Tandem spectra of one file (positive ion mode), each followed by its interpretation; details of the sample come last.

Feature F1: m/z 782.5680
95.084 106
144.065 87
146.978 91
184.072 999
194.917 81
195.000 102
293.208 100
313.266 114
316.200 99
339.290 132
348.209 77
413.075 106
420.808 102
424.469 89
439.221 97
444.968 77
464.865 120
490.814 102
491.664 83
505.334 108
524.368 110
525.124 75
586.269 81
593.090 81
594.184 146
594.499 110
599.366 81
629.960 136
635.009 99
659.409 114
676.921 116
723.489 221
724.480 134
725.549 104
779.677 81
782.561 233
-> A weak lead: PC 36:4, C44H80NO8P, [M+H]+. It comes off at 6.7 min.
Fragment ions: m/z 782.561 precursor | m/z 725.549 C42H78O7P+ (loss of C2H3NO) | m/z 723.489 C41H72O8P+ (loss of C3H9N) | m/z 599.366 C32H56O8P+ (loss of C12H25N) | m/z 594.499 C36H69NO3P+ (loss of C8H12O5) | m/z 524.368 C26H55NO7P+ | m/z 439.221 C23H36O6P+ | m/z 293.208 C18H29O3+ | m/z 144.065 C6H10NO3+

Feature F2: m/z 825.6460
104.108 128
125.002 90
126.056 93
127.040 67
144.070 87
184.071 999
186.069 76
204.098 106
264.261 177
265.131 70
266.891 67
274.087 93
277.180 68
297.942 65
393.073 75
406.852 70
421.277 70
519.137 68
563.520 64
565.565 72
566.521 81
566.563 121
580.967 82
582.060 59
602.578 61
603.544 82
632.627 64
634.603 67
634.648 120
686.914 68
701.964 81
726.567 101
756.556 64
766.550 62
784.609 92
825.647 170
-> Best ion formula, uncertain: C47H90N2O7P+. It comes off at 7.2 min.
Fragment ions: m/z 825.647 precursor | m/z 634.648 C42H84NO2+ (loss of C5H6NO5P) | m/z 566.563 C40H72N+ | m/z 277.180 C17H25O3+

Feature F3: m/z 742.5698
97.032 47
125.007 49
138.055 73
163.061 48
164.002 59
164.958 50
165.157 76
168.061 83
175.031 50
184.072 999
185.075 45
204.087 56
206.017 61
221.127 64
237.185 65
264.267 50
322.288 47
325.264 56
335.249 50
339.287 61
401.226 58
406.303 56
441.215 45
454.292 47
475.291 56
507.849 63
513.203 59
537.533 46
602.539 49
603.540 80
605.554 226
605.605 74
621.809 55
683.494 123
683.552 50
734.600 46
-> Likely the lipid PC O-34:3 (C42H80NO7P, [M+H]+). It comes off at 7.5 min.
Fragment ions: m/z 683.494 C39H72O7P+ (loss of C3H9N) | m/z 454.292 C21H45NO7P+ | m/z 339.287 C21H39O3+ | m/z 264.267 C18H34N+ | m/z 237.185 C15H25O2+ | m/z 164.958 C3H2O6P+ | m/z 138.055 C7H8NO2+

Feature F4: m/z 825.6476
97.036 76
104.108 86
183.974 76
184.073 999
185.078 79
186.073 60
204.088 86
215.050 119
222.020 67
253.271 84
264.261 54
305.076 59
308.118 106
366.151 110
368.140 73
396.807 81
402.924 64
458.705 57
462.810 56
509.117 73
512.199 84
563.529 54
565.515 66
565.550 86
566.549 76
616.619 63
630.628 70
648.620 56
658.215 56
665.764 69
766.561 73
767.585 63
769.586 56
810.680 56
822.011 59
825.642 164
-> Best ion formula, uncertain: C47H90N2O7P+. It comes off at 7.6 min.
Fragment ions: m/z 825.642 precursor | m/z 769.586 C43H82N2O7P+ (loss of C4H8) | m/z 566.549 C36H72NO3+ | m/z 565.550 C37H73O3+ | m/z 565.515 C36H69O4+

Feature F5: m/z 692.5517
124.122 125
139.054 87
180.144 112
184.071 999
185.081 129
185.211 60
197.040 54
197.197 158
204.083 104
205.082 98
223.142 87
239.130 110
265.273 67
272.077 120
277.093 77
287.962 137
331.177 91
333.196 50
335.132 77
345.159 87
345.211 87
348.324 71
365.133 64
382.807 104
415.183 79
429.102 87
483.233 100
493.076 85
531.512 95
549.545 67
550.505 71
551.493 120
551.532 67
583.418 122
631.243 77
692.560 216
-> Best ion formula, uncertain: C38H79NO7P+. It comes off at 7.8 min.

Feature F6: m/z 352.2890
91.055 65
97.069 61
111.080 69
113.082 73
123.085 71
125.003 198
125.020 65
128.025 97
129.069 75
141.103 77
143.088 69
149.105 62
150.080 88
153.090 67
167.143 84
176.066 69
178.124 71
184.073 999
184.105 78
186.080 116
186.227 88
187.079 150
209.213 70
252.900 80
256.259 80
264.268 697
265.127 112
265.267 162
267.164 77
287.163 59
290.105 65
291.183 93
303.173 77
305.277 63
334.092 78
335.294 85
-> Low-mass fragments fit 141.103 C7H13N2O+, 91.055 C7H7+. It comes off at 8.1 min.

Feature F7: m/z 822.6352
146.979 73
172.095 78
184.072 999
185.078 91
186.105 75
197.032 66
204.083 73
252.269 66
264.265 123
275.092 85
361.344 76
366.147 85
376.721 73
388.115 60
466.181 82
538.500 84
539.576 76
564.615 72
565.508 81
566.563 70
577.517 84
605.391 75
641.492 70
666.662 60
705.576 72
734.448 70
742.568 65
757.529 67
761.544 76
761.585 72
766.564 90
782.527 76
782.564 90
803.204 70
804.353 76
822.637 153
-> Best ion formula, uncertain: C48H89NO7P+. It comes off at 8.1 min.
Fragment ions: m/z 822.637 precursor | m/z 761.585 C46H82O6P+ (loss of C2H7NO) | m/z 742.568 C42H81NO7P+ (loss of C6H8) | m/z 641.492 C37H70O6P+ (loss of C11H19NO) | m/z 577.517 C37H69O4+ | m/z 566.563 C40H72N+ | m/z 539.576 C36H75O2+ | m/z 361.344 C25H45O+ | m/z 252.269 C17H34N+ | m/z 172.095 C8H14NO3+

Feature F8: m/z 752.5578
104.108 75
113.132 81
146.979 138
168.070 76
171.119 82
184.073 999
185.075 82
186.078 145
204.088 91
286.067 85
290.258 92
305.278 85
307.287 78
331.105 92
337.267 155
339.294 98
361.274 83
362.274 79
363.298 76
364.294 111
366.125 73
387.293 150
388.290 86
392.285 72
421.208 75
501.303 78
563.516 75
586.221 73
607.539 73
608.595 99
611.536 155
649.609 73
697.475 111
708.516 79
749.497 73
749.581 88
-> Best ion formula, uncertain: C43H79NO7P+. It comes off at 8.3 min.
Fragment ions: m/z 611.536 C41H71O3+ (loss of C2H8NO4P) | m/z 387.293 C28H37N+• | m/z 364.294 C19H43NO3P+ | m/z 361.274 C23H37O3+ | m/z 113.132 C8H17+

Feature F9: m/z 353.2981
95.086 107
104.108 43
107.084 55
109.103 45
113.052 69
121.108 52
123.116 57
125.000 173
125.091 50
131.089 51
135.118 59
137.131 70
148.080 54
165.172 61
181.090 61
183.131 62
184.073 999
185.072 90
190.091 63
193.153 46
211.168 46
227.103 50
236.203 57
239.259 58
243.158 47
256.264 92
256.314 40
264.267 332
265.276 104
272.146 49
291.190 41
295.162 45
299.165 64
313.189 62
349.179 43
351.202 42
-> Low-mass fragments fit 137.131 C10H17+, 123.116 C9H15+, 95.086 C7H11+. It comes off at 8.5 min.

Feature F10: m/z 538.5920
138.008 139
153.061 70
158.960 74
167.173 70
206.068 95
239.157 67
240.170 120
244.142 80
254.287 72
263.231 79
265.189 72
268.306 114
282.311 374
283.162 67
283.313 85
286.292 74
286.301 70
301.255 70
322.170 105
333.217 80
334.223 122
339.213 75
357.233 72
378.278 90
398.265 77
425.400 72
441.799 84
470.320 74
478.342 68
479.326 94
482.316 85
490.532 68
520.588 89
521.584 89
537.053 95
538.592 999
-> Best ion formula, uncertain: C36H76NO+. A better scan would help confirm this. It comes off at 8.5 min.

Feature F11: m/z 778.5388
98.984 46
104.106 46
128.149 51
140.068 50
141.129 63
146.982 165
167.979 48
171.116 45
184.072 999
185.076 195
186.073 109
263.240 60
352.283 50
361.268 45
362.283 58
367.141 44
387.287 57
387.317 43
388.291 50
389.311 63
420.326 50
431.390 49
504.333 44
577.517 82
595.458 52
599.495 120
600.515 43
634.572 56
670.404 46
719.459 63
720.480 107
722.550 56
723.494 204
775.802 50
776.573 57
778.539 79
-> A weak lead: PC 36:6, C44H76NO8P, [M+H]+. A better scan would help confirm this. It comes off at 8.6 min.
Fragment ions: m/z 778.539 precursor | m/z 723.494 C41H72O8P+ (loss of C3H5N) | m/z 719.459 C41H68O8P+ (loss of C3H9N) | m/z 577.517 C37H69O4+ | m/z 420.326 C29H42NO+ | m/z 387.287 C25H39O3+ | m/z 352.283 C21H38NO3+ | m/z 171.116 C13H15+ | m/z 104.106 C5H14NO+ | m/z 98.984 H4O4P+

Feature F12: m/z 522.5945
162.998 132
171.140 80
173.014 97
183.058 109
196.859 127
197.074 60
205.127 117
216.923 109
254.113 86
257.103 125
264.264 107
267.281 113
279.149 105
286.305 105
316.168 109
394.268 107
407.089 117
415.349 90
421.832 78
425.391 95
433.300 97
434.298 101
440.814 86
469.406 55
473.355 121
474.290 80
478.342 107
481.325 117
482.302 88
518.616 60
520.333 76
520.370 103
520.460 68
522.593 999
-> Best ion formula, uncertain: C36H76N+. Some main peaks are unassigned, so the spectrum may be mixed. It comes off at 8.8 min.

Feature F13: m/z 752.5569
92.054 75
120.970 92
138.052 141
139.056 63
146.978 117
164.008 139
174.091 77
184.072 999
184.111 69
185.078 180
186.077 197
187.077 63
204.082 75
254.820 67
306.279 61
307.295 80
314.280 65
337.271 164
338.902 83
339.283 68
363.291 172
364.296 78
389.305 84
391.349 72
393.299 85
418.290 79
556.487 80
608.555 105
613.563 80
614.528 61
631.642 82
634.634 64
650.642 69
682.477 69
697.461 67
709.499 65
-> Best ion formula, uncertain: C43H79NO7P+. It comes off at 8.9 min.
Fragment ions: m/z 682.477 C38H69NO7P+ (loss of C5H10) | m/z 614.528 C36H73NO4P+ (loss of C7H6O3) | m/z 608.555 C38H74NO4+ (loss of C5H5O3P) | m/z 393.299 C24H41O4+ | m/z 389.305 C25H41O3+ | m/z 337.271 C21H37O3+ | m/z 306.279 C20H36NO+ | m/z 184.111 C13H14N+ | m/z 174.091 C11H12NO+

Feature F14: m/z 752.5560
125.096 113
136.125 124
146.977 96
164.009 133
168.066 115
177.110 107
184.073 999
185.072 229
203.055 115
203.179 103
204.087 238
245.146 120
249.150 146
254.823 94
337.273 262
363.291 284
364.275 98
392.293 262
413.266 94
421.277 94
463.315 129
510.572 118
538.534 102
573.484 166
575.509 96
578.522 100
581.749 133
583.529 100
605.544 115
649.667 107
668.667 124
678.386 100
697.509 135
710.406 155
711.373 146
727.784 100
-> Best ion formula, uncertain: C43H79NO7P+. It comes off at 9.0 min.
Fragment ions: m/z 697.509 C40H74O7P+ (loss of C3H5N) | m/z 578.522 C33H73NO4P+ (loss of C10H6O3) | m/z 573.484 C37H65O4+ (loss of C6H14NO3P) | m/z 538.534 C38H68N+ | m/z 463.315 C24H48O6P+ | m/z 337.273 C21H37O3+ | m/z 249.150 C18H19N+• | m/z 203.179 C15H23+ | m/z 168.066 C8H10NO3+ | m/z 164.009 C4H7NO4P+ | m/z 125.096 C8H13O+

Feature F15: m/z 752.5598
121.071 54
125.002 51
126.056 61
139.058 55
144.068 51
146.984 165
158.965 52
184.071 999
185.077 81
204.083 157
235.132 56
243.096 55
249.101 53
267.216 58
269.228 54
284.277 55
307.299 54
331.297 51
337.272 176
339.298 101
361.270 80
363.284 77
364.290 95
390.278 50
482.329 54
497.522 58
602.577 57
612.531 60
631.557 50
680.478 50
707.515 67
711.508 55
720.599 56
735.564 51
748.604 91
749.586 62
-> Ion C43H79NO7P+, likely [M+H]+ of C43H78NO7P; structure open. Likely class: Glycerophospholipids. A better scan would help confirm this. It comes off at 9.1 min.
Fragment ions: m/z 612.531 C40H70NO3+ (loss of C3H9O4P) | m/z 390.278 C27H36NO+ | m/z 361.270 C23H37O3+ | m/z 337.272 C21H37O3+ | m/z 331.297 C23H39O+ | m/z 307.299 C21H39O+ | m/z 235.132 C14H19O3+ | m/z 146.984 C4H4O4P+ | m/z 126.056 C6H8NO2+

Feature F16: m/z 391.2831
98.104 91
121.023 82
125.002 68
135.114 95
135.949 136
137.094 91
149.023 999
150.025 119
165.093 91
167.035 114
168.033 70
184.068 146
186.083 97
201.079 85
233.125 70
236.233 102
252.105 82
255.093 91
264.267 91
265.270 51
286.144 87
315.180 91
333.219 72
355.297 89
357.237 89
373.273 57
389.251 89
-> Ion C24H39O4+, likely [M+H]+ of C24H38O4; structure open. Likely class: Benzene and substituted derivatives. It comes off at 9.4 min.
Fragment ions: m/z 373.273 C24H37O3+ (loss of H2O) | m/z 149.023 C8H5O3+

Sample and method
Species: Homo sapiens
MS platform: maXis
Clinical group: cystic fibrosis
Treatment: culture in medium at set pH
Dose: pH 6
Material: cystic fibrosis sputum
Project: WinCF pH Experiment Dec 2015
